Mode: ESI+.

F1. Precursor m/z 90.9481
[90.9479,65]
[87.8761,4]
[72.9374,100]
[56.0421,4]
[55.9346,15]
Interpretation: Likely iron adduct ion: FeH3O2+. This scan alone may not settle the call. tR 138 s.

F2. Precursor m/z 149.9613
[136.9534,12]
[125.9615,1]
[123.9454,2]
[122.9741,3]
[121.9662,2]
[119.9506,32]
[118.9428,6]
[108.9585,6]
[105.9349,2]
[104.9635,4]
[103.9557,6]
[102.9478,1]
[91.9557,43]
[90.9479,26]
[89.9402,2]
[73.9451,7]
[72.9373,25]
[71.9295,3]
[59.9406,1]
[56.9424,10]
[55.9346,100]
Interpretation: Likely inorganic or metal-containing ion. tR 139 s.

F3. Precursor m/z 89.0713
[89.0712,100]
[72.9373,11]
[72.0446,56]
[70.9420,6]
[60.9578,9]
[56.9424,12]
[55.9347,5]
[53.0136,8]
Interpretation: Ion C3H9N2O+, likely [M+H]+ of C3H8N2O; structure open. tR 139 s.
Possible structures for C3H8N2O [M+H]+ (probability): 1,1-Dimethylurea, CN(C)C(N)=O 0.15; ethylurea, CCNC(N)=O 0.08; alaninamide, CC(N)C(N)=O 0.06; beta-alaninamide, NCCC(N)=O 0.05; not listed 0.66
Fragment ions: 89.0712: precursor; 72.0446: C3H6NO+ (NH3 lost)

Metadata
Source: Mus musculus
Mass spectrometer: Orbitrap ID-X
Preparation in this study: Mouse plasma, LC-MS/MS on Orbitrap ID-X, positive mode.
Material: plasma
Method: positive mode, Orbitrap ID-X
Title: Snake Metabolomics bothrops Daboia
